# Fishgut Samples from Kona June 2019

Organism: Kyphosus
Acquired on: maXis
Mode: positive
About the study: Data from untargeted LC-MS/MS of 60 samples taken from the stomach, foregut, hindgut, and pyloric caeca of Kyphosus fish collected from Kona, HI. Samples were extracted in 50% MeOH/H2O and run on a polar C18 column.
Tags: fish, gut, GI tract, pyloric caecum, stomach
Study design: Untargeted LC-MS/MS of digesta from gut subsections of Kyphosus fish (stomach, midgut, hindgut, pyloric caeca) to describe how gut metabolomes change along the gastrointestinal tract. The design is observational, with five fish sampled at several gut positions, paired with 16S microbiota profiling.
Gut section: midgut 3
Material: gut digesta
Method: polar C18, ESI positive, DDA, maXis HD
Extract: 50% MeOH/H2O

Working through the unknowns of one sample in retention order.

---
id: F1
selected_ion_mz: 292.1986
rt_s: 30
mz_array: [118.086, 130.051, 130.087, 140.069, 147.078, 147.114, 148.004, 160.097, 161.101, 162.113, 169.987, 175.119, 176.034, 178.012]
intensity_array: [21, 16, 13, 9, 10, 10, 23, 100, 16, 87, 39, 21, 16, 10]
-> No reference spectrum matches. No formula scored well. Low-mass fragments fit 130.087 C6H12NO2+, 118.086 C5H12NO2+.

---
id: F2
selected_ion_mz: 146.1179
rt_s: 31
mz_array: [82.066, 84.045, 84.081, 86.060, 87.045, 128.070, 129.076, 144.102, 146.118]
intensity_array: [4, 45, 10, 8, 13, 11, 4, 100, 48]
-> Ion formula C7H16NO2+; adduct and structure open.

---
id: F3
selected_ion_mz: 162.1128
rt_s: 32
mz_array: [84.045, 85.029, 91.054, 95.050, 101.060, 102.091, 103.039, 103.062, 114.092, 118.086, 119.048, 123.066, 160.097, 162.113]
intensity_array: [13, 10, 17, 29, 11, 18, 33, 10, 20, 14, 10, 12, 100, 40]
annotation: ["C4H6NO+ loss of C3H10O2", "C4H5O2+ loss of C3H11NO", "C7H7+ loss of H9NO3", "C6H7O+ loss of CH9NO2", "C5H9O2+ loss of C2H7NO", "C5H12NO+ loss of C2H4O2", "C4H7O3+ loss of C3H9N", null, "C6H12NO+ loss of CH4O2", "C5H12NO2+ loss of C2H4O", null, null, null, "precursor"]
-> Ion formula C7H16NO3+; adduct and structure open. (p = 1.00)

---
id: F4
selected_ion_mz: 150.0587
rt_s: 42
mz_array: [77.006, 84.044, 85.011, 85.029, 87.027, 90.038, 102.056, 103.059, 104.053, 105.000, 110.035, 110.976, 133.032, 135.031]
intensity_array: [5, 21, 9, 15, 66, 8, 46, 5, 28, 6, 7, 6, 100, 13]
annotation: ["C2H5OS+ loss of C3H7NO", "C4H6NO+ loss of CH6OS", "C4H5S+ loss of CH7NO2", "C4H5O2+ loss of CH7NS", "C4H7S+ loss of CH5NO2", "C3H8NS+ loss of C2H4O2", "C4H8NO2+ loss of CH4S", null, "C4H10NS+ loss of CH2O2", "C3H5O2S+ loss of C2H7N", null, null, "C5H9O2S+ loss of NH3", null]
-> Tentatively Methionine, CSCCC(N)C(=O)O (C5H11NO2S, [M+H]+). (p = 0.62).
Structure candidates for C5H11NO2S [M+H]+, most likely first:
- Methionine, CSCCC(N)C(=O)O (0.62)
- something else (0.38)

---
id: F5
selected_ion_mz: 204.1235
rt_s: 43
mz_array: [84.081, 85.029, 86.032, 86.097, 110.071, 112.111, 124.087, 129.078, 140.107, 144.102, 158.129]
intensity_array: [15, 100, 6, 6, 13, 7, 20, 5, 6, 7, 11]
annotation: ["C5H10N+", "C4H5O2+", null, "C5H12N+", null, null, null, null, "C8H14NO+ loss of CH2O2 + H2O", "C7H14NO2+ loss of C2H4O2", null]
-> Best ion formula, uncertain: C9H18NO4+. This spectrum alone may not be enough to confirm it. (p = 0.79)

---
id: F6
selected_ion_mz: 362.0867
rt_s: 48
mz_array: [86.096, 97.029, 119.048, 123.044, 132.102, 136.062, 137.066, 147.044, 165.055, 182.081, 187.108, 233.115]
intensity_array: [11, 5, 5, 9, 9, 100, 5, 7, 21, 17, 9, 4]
annotation: ["C5H12N+", "C5H5O2+", null, null, "C6H14NO2+", "C5H6N5+", null, null, null, null, "C8H15N2O3+", null]
-> C11H17N5O7P+; most likely C11H16N5O7P as [M+H]+. No structure assigned. (p = 0.78).
Structure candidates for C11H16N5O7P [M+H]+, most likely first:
- COP(=O)(O)OCC1OC(n2cnc3c(N)ncnc32)C(O)C1O (0.29)
- 2'-O-methyladenosine 5'-monophosphate, COC1C(O)C(COP(=O)(O)O)OC1n1cnc2c(N)ncnc21 (0.08)
- something else (0.63)

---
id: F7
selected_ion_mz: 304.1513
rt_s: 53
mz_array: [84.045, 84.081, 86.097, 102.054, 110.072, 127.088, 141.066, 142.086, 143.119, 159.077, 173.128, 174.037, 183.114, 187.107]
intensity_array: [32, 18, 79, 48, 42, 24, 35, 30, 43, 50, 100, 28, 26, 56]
annotation: ["C4H6NO+", "C5H10N+", "C5H12N+", "C4H8NO2+", "C5H8N3+", null, "C6H9N2O2+", "C7H12NO2+", "C7H15N2O+", "C6H11N2O3+", "C8H17N2O2+", null, "C9H15N2O2+", "C8H15N2O3+"]
-> C12H22N3O6+; most likely C12H21N3O6 as [M+H]+. No structure assigned. This scan alone may not settle the call. (p = 0.85).
Structure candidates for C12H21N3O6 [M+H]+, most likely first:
- Gly-Glu-Val, CC(C)C(NC(=O)C(CCC(=O)O)NC(=O)CN)C(=O)O (0.41)
- something else (0.59)

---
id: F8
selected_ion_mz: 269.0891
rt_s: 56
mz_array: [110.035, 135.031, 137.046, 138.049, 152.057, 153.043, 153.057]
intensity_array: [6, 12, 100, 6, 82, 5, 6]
annotation: ["C4H4N3O+", "C5H3N4O+ from *n1cnc2c(=O)nc[nH]c21", "C5H5N4O+ from *n1cnc2c(=O)nc[nH]c21", null, null, null, null]
-> [M+H]+ of C10H12N4O5, probably Inosine, O=c1nc[nH]c2c1ncn2C1OC(CO)C(O)C1O. Class: Purine nucleosides. (p = 0.80).
Structure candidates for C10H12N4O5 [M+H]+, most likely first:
- Inosine, O=c1nc[nH]c2c1ncn2C1OC(CO)C(O)C1O (0.80)
- Allopurinol riboside, OCC1OC(n2ncc3c(O)ncnc32)C(O)C1O (0.04)
- something else (0.16)

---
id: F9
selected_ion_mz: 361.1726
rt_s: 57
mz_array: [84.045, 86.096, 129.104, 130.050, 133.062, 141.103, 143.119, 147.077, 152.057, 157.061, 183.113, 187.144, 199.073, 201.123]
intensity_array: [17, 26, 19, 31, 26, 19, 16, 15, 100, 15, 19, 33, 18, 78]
annotation: ["C4H6NO+", "C5H12N+", null, "C5H8NO3+", "C4H9N2O3+", "C7H13N2O+", "C7H15N2O+", "C5H11N2O3+", null, "C6H9N2O3+", "C9H15N2O2+", "C9H19N2O2+", null, "C9H17N2O3+"]
-> C14H25N4O7+; most likely C14H24N4O7 as [M+H]+. No structure assigned. (p = 0.89)

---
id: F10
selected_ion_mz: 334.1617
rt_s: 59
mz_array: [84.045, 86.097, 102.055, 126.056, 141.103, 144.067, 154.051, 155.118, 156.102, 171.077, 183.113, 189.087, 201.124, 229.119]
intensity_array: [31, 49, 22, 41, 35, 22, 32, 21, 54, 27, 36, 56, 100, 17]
annotation: ["C4H6NO+", "C5H12N+", "C4H8NO2+", "C6H8NO2+", "C7H13N2O+", null, "C7H8NO3+", "C8H15N2O+", "C8H14NO2+", "C7H11N2O3+", "C9H15N2O2+", "C7H13N2O4+", "C9H17N2O3+", "C10H17N2O4+"]
-> C13H24N3O7+; most likely C13H23N3O7 as [M+H]+. No structure assigned. (p = 0.89)

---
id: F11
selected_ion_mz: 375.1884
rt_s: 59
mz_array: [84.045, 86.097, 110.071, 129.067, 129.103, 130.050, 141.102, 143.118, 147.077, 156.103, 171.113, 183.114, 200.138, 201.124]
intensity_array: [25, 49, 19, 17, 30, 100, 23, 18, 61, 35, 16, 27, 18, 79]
annotation: ["C4H6NO+", "C5H12N+", "C5H8N3+", "C5H9N2O2+", "C6H13N2O+", "C5H8NO3+", "C7H13N2O+", "C7H15N2O+", "C5H11N2O3+", "C8H14NO2+", "C8H15N2O2+", "C9H15N2O2+", null, "C9H17N2O3+"]
-> C15H27N4O7+; most likely C15H26N4O7 as [M+H]+. No structure assigned. (p = 0.87)

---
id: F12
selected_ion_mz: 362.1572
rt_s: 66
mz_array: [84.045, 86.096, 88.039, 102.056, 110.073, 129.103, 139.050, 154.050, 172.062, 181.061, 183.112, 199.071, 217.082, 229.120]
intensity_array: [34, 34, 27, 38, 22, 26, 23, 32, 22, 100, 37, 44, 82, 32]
annotation: ["C4H6NO+", "C5H12N+", "C3H6NO2+", "C4H8NO2+", null, "C6H13N2O+", "C6H7N2O2+", "C7H8NO3+", "C7H10NO4+", "C8H9N2O3+", "C9H15N2O2+", "C8H11N2O4+", "C8H13N2O5+", "C10H17N2O4+"]
-> [M+H]+ of C14H23N3O8; a weak lead is Asp-Glu-Val, CC(C)C(NC(=O)C(CCC(=O)O)NC(=O)C(N)CC(=O)O)C(=O)O or something close to it. (p = 0.62).
Structure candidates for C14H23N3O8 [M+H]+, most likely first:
- Asp-Glu-Val, CC(C)C(NC(=O)C(CCC(=O)O)NC(=O)C(N)CC(=O)O)C(=O)O (0.62)
- Glu-Asp-Val, CC(C)C(NC(=O)C(CC(=O)O)NC(=O)C(N)CCC(=O)O)C(=O)O (0.05)
- something else (0.33)

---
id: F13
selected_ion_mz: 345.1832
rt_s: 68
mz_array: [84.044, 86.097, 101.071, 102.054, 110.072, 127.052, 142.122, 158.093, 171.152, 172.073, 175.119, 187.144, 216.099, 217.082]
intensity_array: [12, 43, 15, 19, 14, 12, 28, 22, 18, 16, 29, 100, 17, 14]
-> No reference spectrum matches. No formula scored well. Low-mass fragments fit 102.054 C4H8NO2+, 101.071 C4H9N2O+, 86.097 C5H12N+, 84.044 C4H6NO+.

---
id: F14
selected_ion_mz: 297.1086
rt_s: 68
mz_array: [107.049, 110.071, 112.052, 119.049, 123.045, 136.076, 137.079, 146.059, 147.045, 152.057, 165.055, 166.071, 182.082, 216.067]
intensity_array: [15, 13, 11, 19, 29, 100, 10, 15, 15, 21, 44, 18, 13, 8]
annotation: ["C7H7O+", null, null, "C8H7O+", "C7H7O2+", "C8H10NO+", null, null, "C9H7O2+", "C7H8N2O2+•", "C9H9O3+", "C5H12NO5+", "C9H12NO3+", "C12H10NO3+ loss of CH7NO3"]
-> [M+H]+ of C13H16N2O6; a weak lead is Aspartyltyrosine, NC(CC(=O)O)C(=O)NC(Cc1ccc(O)cc1)C(=O)O or something close to it. (p = 0.68).
Structure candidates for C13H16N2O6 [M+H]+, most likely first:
- Aspartyltyrosine, NC(CC(=O)O)C(=O)NC(Cc1ccc(O)cc1)C(=O)O (0.68)
- NC(CC(=O)NC(Cc1ccc(O)cc1)C(=O)O)C(=O)O (0.03)
- something else (0.29)

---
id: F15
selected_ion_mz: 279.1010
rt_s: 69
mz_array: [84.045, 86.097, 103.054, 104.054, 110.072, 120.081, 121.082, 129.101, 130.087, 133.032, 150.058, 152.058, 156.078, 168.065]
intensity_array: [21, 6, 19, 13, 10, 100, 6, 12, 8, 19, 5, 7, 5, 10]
annotation: ["C4H6NO+", "C5H12N+", "C8H7+", null, null, "C8H10N+", null, null, "C6H12NO2+", "C5H9O2S+", "C5H12NO2S+", null, null, null]
-> Tentatively gamma-Glutamylmethionine, CSCCC(NC(=O)CCC(N)C(=O)O)C(=O)O (C10H18N2O5S, [M+H]+). Class: Carboxylic acids and derivatives. (p = 0.53).
Structure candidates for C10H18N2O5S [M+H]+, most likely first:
- gamma-Glutamylmethionine, CSCCC(NC(=O)CCC(N)C(=O)O)C(=O)O (0.53)
- something else (0.47)

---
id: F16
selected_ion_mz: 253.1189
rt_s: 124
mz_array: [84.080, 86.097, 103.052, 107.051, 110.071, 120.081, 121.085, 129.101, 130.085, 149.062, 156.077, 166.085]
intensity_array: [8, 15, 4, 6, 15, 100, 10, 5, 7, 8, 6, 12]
annotation: [null, "C5H12N+", null, null, null, "C8H10N+", null, null, null, null, null, null]
-> [M+H]+ of C12H16N2O4; a weak lead is Ser-phe, NC(CO)C(=O)NC(Cc1ccccc1)C(=O)O or something close to it. Class: Carboxylic acids and derivatives. (p = 0.65).
Structure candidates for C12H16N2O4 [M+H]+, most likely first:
- Ser-phe, NC(CO)C(=O)NC(Cc1ccccc1)C(=O)O (0.65)
- something else (0.35)

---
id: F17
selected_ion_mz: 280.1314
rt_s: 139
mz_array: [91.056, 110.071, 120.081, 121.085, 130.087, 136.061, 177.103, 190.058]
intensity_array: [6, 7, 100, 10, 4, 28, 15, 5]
annotation: [null, "C5H8N3+", "C8H10N+", null, "C6H12NO2+", "C4H10NO4+", "C10H13N2O+", null]
-> Likely asparaginyl-phenylalanine, NC(=O)CC(N)C(=O)NC(Cc1ccccc1)C(=O)O or a close isomer (C13H17N3O4, [M+H]+). Class: Carboxylic acids and derivatives. (p = 0.74).
Structure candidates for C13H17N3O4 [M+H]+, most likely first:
- asparaginyl-phenylalanine, NC(=O)CC(N)C(=O)NC(Cc1ccccc1)C(=O)O (0.33)
- something else (0.67)

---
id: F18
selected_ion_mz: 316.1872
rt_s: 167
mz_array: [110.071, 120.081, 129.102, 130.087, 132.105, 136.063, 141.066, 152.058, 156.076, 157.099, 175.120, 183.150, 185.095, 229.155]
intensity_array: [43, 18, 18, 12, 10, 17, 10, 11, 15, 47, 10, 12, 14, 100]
annotation: ["C5H8N3+", "C8H10N+", "C6H13N2O+", "C6H12NO2+", null, "C7H8N2O+•", "C6H9N2O2+", "C7H8N2O2+•", null, null, null, "C10H19N2O+", "C11H11N3+•", "C11H21N2O3+ loss of C3H5NO2"]
-> [M+H]+ of C14H25N3O5; a weak lead is Ser-Pro-Ile, CCC(C)C(NC(=O)C1CCCN1C(=O)C(N)CO)C(=O)O or something close to it. (p = 0.50).
Structure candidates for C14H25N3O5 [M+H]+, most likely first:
- Ser-Pro-Ile, CCC(C)C(NC(=O)C1CCCN1C(=O)C(N)CO)C(=O)O (0.40)
- Ser-Pro-Leu, CC(C)CC(NC(=O)C1CCCN1C(=O)C(N)CO)C(=O)O (0.11)
- something else (0.49)

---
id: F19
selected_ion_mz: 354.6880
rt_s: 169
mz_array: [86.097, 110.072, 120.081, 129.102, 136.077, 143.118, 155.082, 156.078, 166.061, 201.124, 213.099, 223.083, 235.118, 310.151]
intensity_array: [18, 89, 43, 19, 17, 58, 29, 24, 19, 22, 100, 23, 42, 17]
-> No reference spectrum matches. No formula scored well. Low-mass fragments fit 136.077 C8H10NO+, 120.081 C8H10N+, 86.097 C5H12N+.

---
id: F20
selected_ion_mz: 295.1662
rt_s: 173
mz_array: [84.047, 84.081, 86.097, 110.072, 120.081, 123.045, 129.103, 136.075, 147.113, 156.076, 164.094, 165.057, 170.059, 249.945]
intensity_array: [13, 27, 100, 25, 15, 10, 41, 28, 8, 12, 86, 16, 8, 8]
annotation: [null, "C5H10N+", "C5H12N+", null, "C8H10N+", "C7H7O2+", "C6H13N2O+", null, "C6H15N2O2+", null, null, "C12H7N+•", null, null]
-> C15H23N2O4+; most likely C15H22N2O4 as [M+H]+. No structure assigned. (p = 0.72)

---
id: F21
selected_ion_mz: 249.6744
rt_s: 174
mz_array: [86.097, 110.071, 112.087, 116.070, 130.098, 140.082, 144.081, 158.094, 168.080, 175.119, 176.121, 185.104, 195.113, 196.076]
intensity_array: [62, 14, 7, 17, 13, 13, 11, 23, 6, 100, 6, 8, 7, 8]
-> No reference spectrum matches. No formula scored well.

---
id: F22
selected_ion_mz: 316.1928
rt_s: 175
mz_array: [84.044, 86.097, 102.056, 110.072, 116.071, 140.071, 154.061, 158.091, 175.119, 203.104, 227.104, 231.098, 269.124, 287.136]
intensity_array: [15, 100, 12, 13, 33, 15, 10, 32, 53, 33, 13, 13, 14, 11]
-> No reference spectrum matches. No formula scored well. Low-mass fragments fit 116.071 C5H10NO2+, 102.056 C4H8NO2+, 86.097 C5H12N+, 84.044 C4H6NO+.

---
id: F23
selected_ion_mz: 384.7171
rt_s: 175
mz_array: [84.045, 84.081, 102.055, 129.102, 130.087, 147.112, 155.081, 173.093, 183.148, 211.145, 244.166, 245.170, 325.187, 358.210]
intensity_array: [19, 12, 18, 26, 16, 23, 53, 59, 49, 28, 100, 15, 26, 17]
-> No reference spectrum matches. No formula scored well. Low-mass fragments fit 130.087 C6H12NO2+, 102.055 C4H8NO2+, 84.081 C5H10N+, 84.045 C4H6NO+.

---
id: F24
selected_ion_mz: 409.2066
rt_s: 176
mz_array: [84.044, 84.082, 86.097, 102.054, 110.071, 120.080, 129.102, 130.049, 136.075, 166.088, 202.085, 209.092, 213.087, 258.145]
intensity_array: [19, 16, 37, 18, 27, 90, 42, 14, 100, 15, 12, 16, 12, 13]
annotation: ["C4H6NO+", "C5H10N+", "C5H12N+", "C4H8NO2+", "C5H8N3+", "C8H10N+", "C6H13N2O+", null, "C8H10NO+", "C9H12NO2+", "C10H10N4O+•", "C10H13N2O3+", "C9H13N2O4+", "C11H20N3O4+"]
-> Best ion formula, uncertain: C19H29N4O6+. This ion alone may not settle the call. (p = 0.54)

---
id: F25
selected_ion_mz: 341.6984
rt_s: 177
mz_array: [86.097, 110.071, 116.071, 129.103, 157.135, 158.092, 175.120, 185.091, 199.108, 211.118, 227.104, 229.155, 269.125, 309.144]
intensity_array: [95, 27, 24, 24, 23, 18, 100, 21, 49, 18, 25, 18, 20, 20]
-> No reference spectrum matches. No formula scored well. Low-mass fragments fit 129.103 C6H13N2O+, 116.071 C5H10NO2+, 110.071 C5H8N3+, 86.097 C5H12N+.

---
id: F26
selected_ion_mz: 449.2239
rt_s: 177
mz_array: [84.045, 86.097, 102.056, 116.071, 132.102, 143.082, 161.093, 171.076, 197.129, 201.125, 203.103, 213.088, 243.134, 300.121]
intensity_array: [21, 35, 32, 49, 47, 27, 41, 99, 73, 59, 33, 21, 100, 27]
annotation: ["C4H6NO+", "C5H12N+", "C4H8NO2+", "C5H10NO2+", "C6H14NO2+", "C6H11N2O2+", "C6H13N2O3+", "C7H11N2O3+", "C10H17N2O2+", "C9H17N2O3+", "C8H15N2O4+", "C9H13N2O4+", "C11H19N2O4+", null]
-> C18H33N4O9+; most likely C18H32N4O9 as [M+H]+. No structure assigned. (p = 0.87).
Structure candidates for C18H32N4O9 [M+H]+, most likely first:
- CC(C)CC(NC(=O)C(CCC(=O)O)NC(=O)C(NC(=O)C(N)CO)C(C)O)C(=O)O (in silico) (0.11)
- CCC(C)C(NC(=O)C(CCC(=O)O)NC(=O)C(NC(=O)C(N)CO)C(C)O)C(=O)O (in silico) (0.05)
- something else (0.84)

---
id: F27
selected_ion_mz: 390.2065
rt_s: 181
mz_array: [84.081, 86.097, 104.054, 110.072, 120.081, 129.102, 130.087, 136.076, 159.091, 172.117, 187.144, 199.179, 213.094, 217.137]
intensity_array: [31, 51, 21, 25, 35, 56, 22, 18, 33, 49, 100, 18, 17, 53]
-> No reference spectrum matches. Formula candidates: C17H32N3O5S+ 0.13. Low-mass fragments fit 130.087 C6H12NO2+, 120.081 C8H10N+, 86.097 C5H12N+, 84.081 C5H10N+.

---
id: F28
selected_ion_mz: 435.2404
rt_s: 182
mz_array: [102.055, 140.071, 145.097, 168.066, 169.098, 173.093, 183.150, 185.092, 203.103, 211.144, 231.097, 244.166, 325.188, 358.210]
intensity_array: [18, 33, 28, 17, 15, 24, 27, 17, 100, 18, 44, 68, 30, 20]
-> Probably not a sample metabolite as such: magnesium adduct ion, MgC15H38N3O8Na+. (p = 0.59)

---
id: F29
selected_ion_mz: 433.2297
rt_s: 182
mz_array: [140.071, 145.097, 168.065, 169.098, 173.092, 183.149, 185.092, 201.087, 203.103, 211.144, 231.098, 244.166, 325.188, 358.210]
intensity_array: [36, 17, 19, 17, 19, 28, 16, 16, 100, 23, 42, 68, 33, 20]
annotation: ["C7H10NO2+", "C6H13N2O2+", "C8H10NO3+", "C8H13N2O2+", "C7H13N2O3+", "C10H19N2O+", "C8H13N2O3+", "C8H13N2O4+", "C8H15N2O4+", "C11H19N2O2+", "C9H15N2O5+", "C11H22N3O3+", "C15H25N4O4+", "C17H30N2O6+•"]
-> Best ion formula, uncertain: C18H33N4O8+. (p = 0.57)
